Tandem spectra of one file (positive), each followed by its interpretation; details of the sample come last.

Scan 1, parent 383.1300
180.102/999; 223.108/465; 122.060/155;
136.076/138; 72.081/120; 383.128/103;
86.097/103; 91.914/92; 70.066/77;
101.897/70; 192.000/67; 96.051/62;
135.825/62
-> Fragments with one fitting formula: 136.076 C8H10NO+, 122.060 C7H8NO+, 72.081 C4H10N+. Formula candidates: C13H23N2O11+ (72% of fragment height); C14H27N2O6S2+ (77% of fragment height). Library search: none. Retention time: 2.4 min.

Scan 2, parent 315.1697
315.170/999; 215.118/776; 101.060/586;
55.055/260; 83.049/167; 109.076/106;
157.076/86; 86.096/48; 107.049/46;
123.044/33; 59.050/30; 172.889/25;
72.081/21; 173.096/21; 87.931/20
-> Fragments: 215.118 C13H15N2O+, 157.076 C10H9N2+, 109.076 C6H9N2+, 101.060 C5H9O2+, 83.049 C5H7O+, 55.055 C4H7+. Ion formula probably C18H23N2O3+. Retention time: 2.4 min.

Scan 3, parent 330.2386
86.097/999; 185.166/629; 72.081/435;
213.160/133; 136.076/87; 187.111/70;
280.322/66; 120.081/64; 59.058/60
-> Peaks explained: 213.160 C11H21N2O2+, 185.166 C10H21N2O+, 136.076 C8H10NO+, 120.081 C8H10N+, 86.097 C5H12N+, 72.081 C4H10N+. Likely formula C16H31N3O4 ([M+H]+, ion C16H32N3O4+). Retention time: 2.4 min.
Chance of each structure for C16H31N3O4 [M+H]+: Leu-Val-Val, CC(C)CC(N)C(=O)NC(C(=O)NC(C(=O)O)C(C)C)C(C)C 0.11; Ile-Val-Val, CCC(C)C(N)C(=O)NC(C(=O)NC(C(=O)O)C(C)C)C(C)C 0.05; Val-Ile-Val, CCC(C)C(NC(=O)C(N)C(C)C)C(=O)NC(C(=O)O)C(C)C 0.05; Val-Leu-Val, CC(C)CC(NC(=O)C(N)C(C)C)C(=O)NC(C(=O)O)C(C)C 0.03; other 0.76

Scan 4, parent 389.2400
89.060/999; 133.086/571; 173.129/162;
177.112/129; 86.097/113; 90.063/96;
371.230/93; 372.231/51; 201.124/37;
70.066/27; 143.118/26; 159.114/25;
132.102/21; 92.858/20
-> Likely formula C17H32N4O6 ([M+H]+, ion C17H33N4O6+). Likely class: Polypeptides. This scan alone may not settle the call. Retention time: 2.4 min.
Chance of each structure for C17H32N4O6 [M+H]+: CC(C)CC(NC(=O)C(N)CO)C(=O)NC(CC(C)C)C(=O)NCC(=O)O (in silico) 0.10; other 0.90

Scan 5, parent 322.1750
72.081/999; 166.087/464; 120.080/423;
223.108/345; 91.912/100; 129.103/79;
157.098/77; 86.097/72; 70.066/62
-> Tentatively Val-Gly-Phe, CC(C)C(N)C(=O)NCC(=O)NC(Cc1ccccc1)C(=O)O or a related isomer (C16H23N3O4, [M+H]+). Likely class: Polypeptides. Retention time: 2.5 min.
Chance of each structure for C16H23N3O4 [M+H]+: Val-Gly-Phe, CC(C)C(N)C(=O)NCC(=O)NC(Cc1ccccc1)C(=O)O 0.66; other 0.34

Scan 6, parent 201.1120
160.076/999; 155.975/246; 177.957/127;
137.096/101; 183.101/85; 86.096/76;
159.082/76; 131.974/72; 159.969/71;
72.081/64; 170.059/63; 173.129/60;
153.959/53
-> Neutral losses: CH2O2 + H2O to 137.096. Ion formula probably C10H17O4+. This ion alone may not settle the call. Some main peaks are unassigned, so the spectrum may be mixed. Retention time: 2.5 min.

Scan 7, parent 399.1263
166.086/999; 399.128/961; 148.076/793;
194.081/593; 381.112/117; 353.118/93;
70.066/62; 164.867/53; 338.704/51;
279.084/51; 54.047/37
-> Fragments: 194.081 C10H12NO3+, 166.086 C9H12NO2+, 148.076 C9H10NO+. Likely Riboflavin, Cc1cc2nc3c(=O)[nH]c(=O)nc-3n(CC(O)C(O)C(O)CO)c2cc1C (C17H20N4O6, [M+Na]+). Retention time: 2.5 min.
Chance of each structure for C17H20N4O6 [M+Na]+: Riboflavin, Cc1cc2nc3c(=O)[nH]c(=O)nc-3n(CC(O)C(O)C(O)CO)c2cc1C 0.86; other 0.14

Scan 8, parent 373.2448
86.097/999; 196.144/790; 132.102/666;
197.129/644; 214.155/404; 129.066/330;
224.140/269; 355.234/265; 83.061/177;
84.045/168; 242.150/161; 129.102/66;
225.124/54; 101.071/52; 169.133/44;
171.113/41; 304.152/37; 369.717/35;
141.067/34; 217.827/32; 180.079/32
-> Neutral losses: H2O to 355.234. Tentatively Gln-Leu-Ile, CCC(C)C(NC(=O)C(CC(C)C)NC(=O)C(N)CCC(N)=O)C(=O)O or a related isomer (C17H32N4O5, [M+H]+). Likely class: Carboxylic acids and derivatives. Retention time: 2.5 min.
Chance of each structure for C17H32N4O5 [M+H]+: Gln-Ile-Leu, CCC(C)C(NC(=O)C(N)CCC(N)=O)C(=O)NC(CC(C)C)C(=O)O 0.13; Gln-Leu-Leu, CC(C)CC(NC(=O)C(CC(C)C)NC(=O)C(N)CCC(N)=O)C(=O)O 0.12; Gln-Leu-Ile, CCC(C)C(NC(=O)C(CC(C)C)NC(=O)C(N)CCC(N)=O)C(=O)O 0.08; Gln-Ile-Ile, CCC(C)C(NC(=O)C(NC(=O)C(N)CCC(N)=O)C(C)CC)C(=O)O 0.06; other 0.61

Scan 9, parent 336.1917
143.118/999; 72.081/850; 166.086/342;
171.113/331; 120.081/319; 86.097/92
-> Peaks explained: 171.113 C8H15N2O2+, 166.086 C9H12NO2+, 143.118 C7H15N2O+, 72.081 C4H10N+. Tentatively Ala-Val-Phe, CC(N)C(=O)NC(C(=O)NC(Cc1ccccc1)C(=O)O)C(C)C or a related isomer (C17H25N3O4, [M+H]+). Likely class: Polypeptides. Retention time: 2.5 min.
Chance of each structure for C17H25N3O4 [M+H]+: Ala-Val-Phe, CC(N)C(=O)NC(C(=O)NC(Cc1ccccc1)C(=O)O)C(C)C 0.25; Val-Ala-Phe, CC(NC(=O)C(N)C(C)C)C(=O)NC(Cc1ccccc1)C(=O)O 0.07; other 0.68

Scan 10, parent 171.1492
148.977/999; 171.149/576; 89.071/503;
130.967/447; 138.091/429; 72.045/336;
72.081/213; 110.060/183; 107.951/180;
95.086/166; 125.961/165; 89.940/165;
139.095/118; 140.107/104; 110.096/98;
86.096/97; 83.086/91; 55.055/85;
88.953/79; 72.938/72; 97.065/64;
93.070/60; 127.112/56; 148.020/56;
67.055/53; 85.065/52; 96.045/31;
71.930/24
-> Neutral losses: CH5N to 140.107. Fragment formulas: 89.071 C3H9N2O+, 72.081 C4H10N+, 72.045 C3H6NO+. Ion formula probably C9H19N2O+. Some main peaks are unassigned, so the spectrum may be mixed. Retention time: 2.5 min.

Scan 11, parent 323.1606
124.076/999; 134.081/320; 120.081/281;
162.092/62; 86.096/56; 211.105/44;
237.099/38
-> Neutral losses: C8H13NO5 to 120.081. Fragment formulas: 134.081 C5H12NO3+, 124.076 C7H10NO+. Ion formula probably C16H23N2O5+. Likely class: Carboxylic acids and derivatives. Retention time: 2.6 min.

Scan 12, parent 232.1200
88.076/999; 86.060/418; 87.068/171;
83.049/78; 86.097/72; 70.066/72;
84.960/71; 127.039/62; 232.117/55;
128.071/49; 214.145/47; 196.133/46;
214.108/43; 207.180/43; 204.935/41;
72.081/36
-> Fragment formulas: 127.039 C6H7O3+, 88.076 C4H10NO+, 86.097 C5H12N+, 86.060 C4H8NO+, 83.049 C5H7O+, 70.066 C4H8N+. Ion formula probably C10H18NO5+. Retention time: 2.6 min.

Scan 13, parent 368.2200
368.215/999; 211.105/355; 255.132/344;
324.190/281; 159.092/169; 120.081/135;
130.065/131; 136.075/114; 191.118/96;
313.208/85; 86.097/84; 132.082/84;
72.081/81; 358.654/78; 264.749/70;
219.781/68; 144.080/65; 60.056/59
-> Fragments with one fitting formula: 159.092 C10H11N2+, 130.065 C9H8N+, 120.081 C8H10N+. Commonly read as 159.092 (tryptophan immonium), 130.065 (indole methylene), 120.081 (phenylalanine immonium), though other structures fit. Formula: undetermined. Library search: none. Retention time: 2.6 min.

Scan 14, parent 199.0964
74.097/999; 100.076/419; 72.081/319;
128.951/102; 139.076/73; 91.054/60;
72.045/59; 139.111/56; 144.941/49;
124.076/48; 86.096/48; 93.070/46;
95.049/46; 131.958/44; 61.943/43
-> Ion formula probably C10H15O4+. This scan alone may not settle the call. Some main peaks are unassigned, so the spectrum may be mixed. Retention time: 2.6 min.

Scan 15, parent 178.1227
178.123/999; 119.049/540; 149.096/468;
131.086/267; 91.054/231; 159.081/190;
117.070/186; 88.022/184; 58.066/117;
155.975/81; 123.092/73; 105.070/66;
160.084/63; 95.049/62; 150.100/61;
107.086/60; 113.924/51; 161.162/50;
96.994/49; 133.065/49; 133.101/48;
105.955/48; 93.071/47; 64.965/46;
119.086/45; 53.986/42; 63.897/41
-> Neutral losses: C3H9N to 119.049. Likely formula C11H15NO ([M+H]+, ion C11H16NO+). Retention time: 2.6 min.

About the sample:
Source: Rattus norvegicus
Acquired on: Q Exactive
Preparation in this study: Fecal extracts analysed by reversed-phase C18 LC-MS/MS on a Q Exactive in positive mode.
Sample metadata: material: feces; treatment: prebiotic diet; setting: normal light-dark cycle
Title: ONR Primary - Rat - fecal
